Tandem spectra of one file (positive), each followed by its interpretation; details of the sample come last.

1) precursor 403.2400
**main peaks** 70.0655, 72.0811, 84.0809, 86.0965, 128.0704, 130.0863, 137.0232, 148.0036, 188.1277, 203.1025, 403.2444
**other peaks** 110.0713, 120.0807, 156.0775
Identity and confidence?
Small ions: 120.0807 C8H10N+, 86.0965 C5H12N+, 84.0809 C5H10N+, 72.0811 C4H10N+, 70.0655 C4H8N+. RT = 134 s

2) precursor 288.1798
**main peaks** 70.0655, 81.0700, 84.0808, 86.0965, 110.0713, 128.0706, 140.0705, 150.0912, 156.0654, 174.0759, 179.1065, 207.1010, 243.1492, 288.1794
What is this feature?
Ion formula probably C14H26NO5+. (p = 0.55). RT = 135 s.
Peak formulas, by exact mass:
- m/z 70.0655 C4H8N+
- m/z 81.0700 C6H9+
- m/z 84.0808 C5H10N+
- m/z 86.0965 C5H12N+
- m/z 128.0706 C6H10NO2+
- m/z 140.0705 C7H10NO2+
- m/z 150.0912 C9H12NO+
- m/z 156.0654 C7H10NO3+
- m/z 174.0759 C7H12NO4+
- m/z 179.1065 C11H15O2+
- m/z 207.1010 C12H15O3+
- m/z 288.1794 C14H26NO5+ precursor

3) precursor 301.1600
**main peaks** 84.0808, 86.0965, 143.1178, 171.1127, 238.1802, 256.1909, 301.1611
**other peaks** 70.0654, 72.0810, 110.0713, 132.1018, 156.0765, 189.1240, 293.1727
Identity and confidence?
Small ions: 86.0965 C5H12N+, 84.0808 C5H10N+, 72.0810 C4H10N+, 70.0654 C4H8N+. RT = 136 s

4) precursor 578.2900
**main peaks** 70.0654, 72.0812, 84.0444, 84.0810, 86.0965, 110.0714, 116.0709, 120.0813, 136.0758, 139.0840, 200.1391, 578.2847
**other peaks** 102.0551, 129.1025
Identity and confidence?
Small ions: 120.0813 C8H10N+, 116.0709 C5H10NO2+, 102.0551 C4H8NO2+, 86.0965 C5H12N+, 84.0810 C5H10N+, 84.0444 C4H6NO+, 72.0812 C4H10N+, 70.0654 C4H8N+. RT = 136 s

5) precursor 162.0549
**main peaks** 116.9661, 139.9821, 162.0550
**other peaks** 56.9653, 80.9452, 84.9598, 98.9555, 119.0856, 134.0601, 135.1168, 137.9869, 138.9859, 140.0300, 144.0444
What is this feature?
Ion formula probably C9H8NO2+. Possibly formed in the source. Some main peaks are unassigned, so the spectrum may be mixed. RT = 139 s

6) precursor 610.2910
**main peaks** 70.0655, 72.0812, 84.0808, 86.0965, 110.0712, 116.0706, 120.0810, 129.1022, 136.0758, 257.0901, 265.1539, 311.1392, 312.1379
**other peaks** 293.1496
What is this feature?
Ion formula probably C27H45N3NaO11+. This ion alone may not settle the call. (p = 0.83). RT = 143 s.
Peak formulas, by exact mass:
- m/z 70.0655 C4H8N+
- m/z 72.0812 C4H10N+
- m/z 84.0808 C5H10N+
- m/z 86.0965 C5H12N+
- m/z 110.0712 C5H8N3+
- m/z 116.0706 C5H10NO2+
- m/z 120.0810 C8H10N+
- m/z 129.1022 C6H13N2O+
- m/z 136.0758 C8H10NO+

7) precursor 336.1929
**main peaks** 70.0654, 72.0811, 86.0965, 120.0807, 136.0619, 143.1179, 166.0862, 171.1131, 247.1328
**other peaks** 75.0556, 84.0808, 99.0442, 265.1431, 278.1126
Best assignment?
Tentatively Gly-Leu-Phe, CC(C)CC(NC(=O)CN)C(=O)NC(Cc1ccccc1)C(=O)O or a related isomer (C17H25N3O4, [M+H]+). (p = 0.51). RT = 147 s.
Ranked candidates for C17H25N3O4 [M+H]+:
- Gly-Ile-Phe, CCC(C)C(NC(=O)CN)C(=O)NC(Cc1ccccc1)C(=O)O (0.23)
- Gly-Leu-Phe, CC(C)CC(NC(=O)CN)C(=O)NC(Cc1ccccc1)C(=O)O (0.13)
- none of these (0.64)
Peak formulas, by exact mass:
- m/z 70.0654 C4H8N+
- m/z 72.0811 C4H10N+
- m/z 75.0556 C2H7N2O+
- m/z 84.0808 C5H10N+
- m/z 86.0965 C5H12N+
- m/z 99.0442 C5H7O2+
- m/z 120.0807 C8H10N+
- m/z 143.1179 C7H15N2O+
- m/z 166.0862 C9H12NO2+
- m/z 171.1131 C8H15N2O2+
- m/z 247.1328 C15H19O3+
- m/z 265.1431 C15H21O4+
- m/z 278.1126 C13H16N3O4+

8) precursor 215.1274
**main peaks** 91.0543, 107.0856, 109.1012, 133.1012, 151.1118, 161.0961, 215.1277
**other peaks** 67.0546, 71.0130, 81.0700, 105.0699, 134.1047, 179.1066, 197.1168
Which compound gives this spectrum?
Tentatively the lipid FA 11:2;O2 (C11H18O4, [M+H]+). (p = 0.64). RT = 149 s.
Peak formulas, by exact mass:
- m/z 67.0546 C5H7+
- m/z 71.0130 C3H3O2+
- m/z 81.0700 C6H9+
- m/z 91.0543 C7H7+
- m/z 105.0699 C8H9+
- m/z 107.0856 C8H11+
- m/z 109.1012 C8H13+
- m/z 133.1012 C10H13+
- m/z 151.1118 C10H15O+
- m/z 161.0961 C11H13O+
- m/z 179.1066 C11H15O2+
- m/z 197.1168 C11H17O3+
- m/z 215.1277 C11H19O4+ precursor

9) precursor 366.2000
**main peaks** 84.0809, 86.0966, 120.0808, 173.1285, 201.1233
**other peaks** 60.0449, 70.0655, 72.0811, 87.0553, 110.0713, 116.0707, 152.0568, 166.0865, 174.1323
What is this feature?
Tentatively Ser-Leu-Phe, CC(C)CC(NC(=O)C(N)CO)C(=O)NC(Cc1ccccc1)C(=O)O or a related isomer (C18H27N3O5, [M+H]+). (p = 0.52). RT = 151 s.
Ranked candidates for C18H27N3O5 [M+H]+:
- Ser-Ile-Phe, CCC(C)C(NC(=O)C(N)CO)C(=O)NC(Cc1ccccc1)C(=O)O (0.23)
- Ser-Leu-Phe, CC(C)CC(NC(=O)C(N)CO)C(=O)NC(Cc1ccccc1)C(=O)O (0.13)
- none of these (0.64)
Peak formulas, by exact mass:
- m/z 60.0449 C2H6NO+
- m/z 70.0655 C4H8N+
- m/z 72.0811 C4H10N+
- m/z 84.0809 C5H10N+
- m/z 86.0966 C5H12N+
- m/z 87.0553 C3H7N2O+
- m/z 110.0713 C5H8N3+
- m/z 116.0707 C5H10NO2+
- m/z 120.0808 C8H10N+
- m/z 152.0568 C4H10NO5+
- m/z 166.0865 C9H12NO2+
- m/z 173.1285 C8H17N2O2+
- m/z 201.1233 C9H17N2O3+

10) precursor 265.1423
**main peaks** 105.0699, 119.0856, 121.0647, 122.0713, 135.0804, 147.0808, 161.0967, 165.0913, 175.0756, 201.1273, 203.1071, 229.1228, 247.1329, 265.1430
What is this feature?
Mass differences fit H2O to 247.1329, 2 H2O to 229.1228, CH2O2 + H2O to 201.1273, C6H10O4 to 119.0856. Small ions: 119.0856 C9H11+, 105.0699 C8H9+. RT = 155 s

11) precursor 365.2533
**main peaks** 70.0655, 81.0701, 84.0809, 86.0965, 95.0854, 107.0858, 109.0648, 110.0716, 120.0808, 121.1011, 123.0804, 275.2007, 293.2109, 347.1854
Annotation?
Formula candidates: C19H33N4O3+ (96% of fragment height). Small ions: 120.0808 C8H10N+, 107.0858 C8H11+, 95.0854 C7H11+, 86.0965 C5H12N+, 84.0809 C5H10N+, 81.0701 C6H9+, 70.0655 C4H8N+. RT = 161 s

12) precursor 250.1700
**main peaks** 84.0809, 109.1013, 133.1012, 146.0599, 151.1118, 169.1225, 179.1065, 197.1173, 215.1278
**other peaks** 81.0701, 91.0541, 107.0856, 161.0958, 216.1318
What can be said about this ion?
Small ions: 84.0809 C5H10N+. RT = 163 s

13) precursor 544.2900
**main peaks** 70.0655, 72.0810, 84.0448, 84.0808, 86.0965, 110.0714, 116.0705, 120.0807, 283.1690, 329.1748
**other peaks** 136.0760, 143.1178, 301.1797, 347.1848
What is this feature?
Ion formula probably C27H46NO8S+. This spectrum alone may not be enough to confirm it. (p = 0.52). RT = 164 s.
Peak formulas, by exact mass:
- m/z 283.1690 C19H23O2+
- m/z 301.1797 C19H25O3+
- m/z 347.1848 C20H27O5+

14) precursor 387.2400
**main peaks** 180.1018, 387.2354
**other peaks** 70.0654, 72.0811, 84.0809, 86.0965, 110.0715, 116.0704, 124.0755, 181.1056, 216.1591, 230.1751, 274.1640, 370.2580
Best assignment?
Small ions: 116.0704 C5H10NO2+, 86.0965 C5H12N+, 84.0809 C5H10N+, 72.0811 C4H10N+, 70.0654 C4H8N+. RT = 165 s

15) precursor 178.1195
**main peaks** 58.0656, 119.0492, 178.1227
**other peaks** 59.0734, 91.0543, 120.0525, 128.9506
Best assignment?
Ion C11H16NO+, likely [M+H]+ of C11H15NO; structure open. (p = 0.80). RT = 168 s.
Peak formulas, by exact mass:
- m/z 58.0656 C3H8N+
- m/z 91.0543 C7H7+
- m/z 119.0492 C8H7O+
- m/z 178.1227 C11H16NO+ precursor

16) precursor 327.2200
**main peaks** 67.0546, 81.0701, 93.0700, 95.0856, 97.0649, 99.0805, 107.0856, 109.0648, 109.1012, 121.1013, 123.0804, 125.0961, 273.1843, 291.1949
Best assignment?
Small ions: 109.1012 C8H13+, 107.0856 C8H11+, 95.0856 C7H11+, 93.0700 C7H9+, 81.0701 C6H9+, 67.0546 C5H7+. RT = 174 s

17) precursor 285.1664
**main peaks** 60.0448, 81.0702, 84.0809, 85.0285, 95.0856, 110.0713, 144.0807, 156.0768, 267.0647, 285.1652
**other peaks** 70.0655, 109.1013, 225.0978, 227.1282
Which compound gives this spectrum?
Small ions: 144.0807 C10H10N+, 109.1013 C8H13+, 95.0856 C7H11+, 85.0285 C4H5O2+, 84.0809 C5H10N+, 81.0702 C6H9+, 70.0655 C4H8N+, 60.0448 C2H6NO+. RT = 178 s

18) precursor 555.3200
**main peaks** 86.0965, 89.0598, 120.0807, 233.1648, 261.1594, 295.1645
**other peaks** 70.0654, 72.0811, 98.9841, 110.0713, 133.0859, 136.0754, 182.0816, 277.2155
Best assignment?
Ion formula probably C30H43N4O6+. A better scan would help confirm this. (p = 0.89). RT = 182 s.
Peak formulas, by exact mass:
- m/z 70.0654 C4H8N+
- m/z 72.0811 C4H10N+
- m/z 86.0965 C5H12N+
- m/z 110.0713 C5H8N3+
- m/z 120.0807 C8H10N+
- m/z 136.0754 C8H10NO+
- m/z 182.0816 C9H12NO3+
- m/z 233.1648 C14H21N2O+
- m/z 261.1594 C15H21N2O2+
- m/z 277.2155 C18H29O2+
- m/z 295.1645 C15H23N2O4+

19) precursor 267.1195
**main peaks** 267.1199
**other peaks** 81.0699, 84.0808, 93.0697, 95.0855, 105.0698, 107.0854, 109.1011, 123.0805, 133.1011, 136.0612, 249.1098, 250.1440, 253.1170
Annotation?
Mass differences fit H2O to 249.1098. Small ions: 109.1011 C8H13+, 107.0854 C8H11+, 105.0698 C8H9+, 95.0855 C7H11+, 93.0697 C7H9+, 84.0808 C5H10N+, 81.0699 C6H9+. RT = 183 s

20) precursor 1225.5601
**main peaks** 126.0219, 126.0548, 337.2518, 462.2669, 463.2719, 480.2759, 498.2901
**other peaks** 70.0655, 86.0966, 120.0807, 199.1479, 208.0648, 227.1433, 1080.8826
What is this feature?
Small ions: 120.0807 C8H10N+, 86.0966 C5H12N+, 70.0655 C4H8N+. RT = 187 s

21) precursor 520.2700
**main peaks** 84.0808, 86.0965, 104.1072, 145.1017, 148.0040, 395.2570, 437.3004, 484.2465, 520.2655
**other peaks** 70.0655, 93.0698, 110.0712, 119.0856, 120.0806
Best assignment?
Ion formula probably C26H43NNaO6S+. (p = 0.53). RT = 190 s.
Peak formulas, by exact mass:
- m/z 70.0655 C4H8N+
- m/z 84.0808 C5H10N+
- m/z 86.0965 C5H12N+
- m/z 93.0698 C7H9+
- m/z 104.1072 C5H14NO+
- m/z 119.0856 C9H11+
- m/z 120.0806 C8H10N+
- m/z 145.1017 C11H13+
- m/z 520.2655 C26H43NNaO6S+ precursor

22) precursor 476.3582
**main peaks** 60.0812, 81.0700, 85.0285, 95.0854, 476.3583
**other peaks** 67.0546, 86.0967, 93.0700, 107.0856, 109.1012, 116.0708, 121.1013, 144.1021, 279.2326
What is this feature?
Tentatively the lipid CAR 18:0;O3 (C25H49NO7, [M+H]+). (p = 0.52). RT = 193 s.
Peak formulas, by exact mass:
- m/z 60.0812 C3H10N+
- m/z 67.0546 C5H7+
- m/z 81.0700 C6H9+
- m/z 85.0285 C4H5O2+
- m/z 86.0967 C5H12N+
- m/z 93.0700 C7H9+
- m/z 95.0854 C7H11+
- m/z 107.0856 C8H11+
- m/z 109.1012 C8H13+
- m/z 116.0708 C5H10NO2+
- m/z 144.1021 C7H14NO2+
- m/z 476.3583 C25H50NO7+ precursor

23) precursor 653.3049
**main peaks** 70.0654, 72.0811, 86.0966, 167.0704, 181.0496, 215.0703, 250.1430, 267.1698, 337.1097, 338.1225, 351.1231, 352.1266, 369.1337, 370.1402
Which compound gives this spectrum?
Small ions: 86.0966 C5H12N+, 72.0811 C4H10N+, 70.0654 C4H8N+. RT = 194 s

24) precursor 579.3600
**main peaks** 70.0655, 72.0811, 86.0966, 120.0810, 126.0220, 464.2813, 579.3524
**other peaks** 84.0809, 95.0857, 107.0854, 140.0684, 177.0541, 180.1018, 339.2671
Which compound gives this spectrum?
Small ions: 120.0810 C8H10N+, 107.0854 C8H11+, 95.0857 C7H11+, 86.0966 C5H12N+, 84.0809 C5H10N+, 72.0811 C4H10N+, 70.0655 C4H8N+. RT = 198 s

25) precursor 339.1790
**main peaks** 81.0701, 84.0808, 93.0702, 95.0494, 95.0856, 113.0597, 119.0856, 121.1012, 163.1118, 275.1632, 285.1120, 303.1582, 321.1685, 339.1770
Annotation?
Mass differences fit H2O to 321.1685, 2 H2O to 303.1582, CH2O2 + H2O to 275.1632. Small ions: 119.0856 C9H11+, 95.0856 C7H11+, 93.0702 C7H9+, 84.0808 C5H10N+, 81.0701 C6H9+. RT = 198 s

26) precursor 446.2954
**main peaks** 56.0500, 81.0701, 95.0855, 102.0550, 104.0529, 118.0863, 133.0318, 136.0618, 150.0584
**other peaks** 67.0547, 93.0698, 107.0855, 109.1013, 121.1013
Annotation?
Ion C23H44NO5S+, likely [M+H]+ of C23H43NO5S; structure open. Likely class: Carboxylic acids and derivatives. A better scan would help confirm this. (p = 0.85). RT = 200 s.
Peak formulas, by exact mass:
- m/z 56.0500 C3H6N+
- m/z 67.0547 C5H7+
- m/z 81.0701 C6H9+
- m/z 93.0698 C7H9+
- m/z 95.0855 C7H11+
- m/z 102.0550 C4H8NO2+
- m/z 104.0529 C4H10NS+
- m/z 107.0855 C8H11+
- m/z 109.1013 C8H13+
- m/z 118.0863 C5H12NO2+
- m/z 133.0318 C5H9O2S+
- m/z 136.0618 C4H10NO4+
- m/z 150.0584 C5H12NO2S+

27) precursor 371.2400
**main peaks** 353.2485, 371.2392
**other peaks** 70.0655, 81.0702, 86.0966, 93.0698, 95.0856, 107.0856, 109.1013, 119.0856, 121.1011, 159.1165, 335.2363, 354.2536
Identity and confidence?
Small ions: 159.1165 C12H15+, 119.0856 C9H11+, 109.1013 C8H13+, 107.0856 C8H11+, 95.0856 C7H11+, 93.0698 C7H9+, 86.0966 C5H12N+, 81.0702 C6H9+, 70.0655 C4H8N+. RT = 200 s

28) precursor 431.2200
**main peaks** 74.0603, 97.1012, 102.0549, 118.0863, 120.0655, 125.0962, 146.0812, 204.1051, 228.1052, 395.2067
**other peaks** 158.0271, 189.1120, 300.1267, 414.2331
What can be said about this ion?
Small ions: 146.0812 C6H12NO3+, 120.0655 C4H10NO3+, 118.0863 C5H12NO2+, 102.0549 C4H8NO2+, 97.1012 C7H13+, 74.0603 C3H8NO+. RT = 202 s

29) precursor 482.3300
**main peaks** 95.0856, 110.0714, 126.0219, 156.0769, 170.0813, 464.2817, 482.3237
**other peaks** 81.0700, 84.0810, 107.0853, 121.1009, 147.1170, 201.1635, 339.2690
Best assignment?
Formula candidates: C27H48NO4S+ (94% of fragment height). Small ions: 147.1170 C11H15+, 107.0853 C8H11+, 95.0856 C7H11+, 84.0810 C5H10N+, 81.0700 C6H9+. RT = 207 s

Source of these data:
Source: Mus musculus
Acquired on: Q Exactive
Preparation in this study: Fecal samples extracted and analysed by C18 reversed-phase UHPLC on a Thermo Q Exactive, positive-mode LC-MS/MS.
Medium: regular chow diet
Time: before sleep disruption
Material: feces
Method: C18 RP UHPLC, Q Exactive, positive mode
Strain: C57BL/6N
Treatment: sleep disruption
Latitude and longitude as deposited: 42.06 N, 87.67 W
Study: ONR MouseStudy
Repository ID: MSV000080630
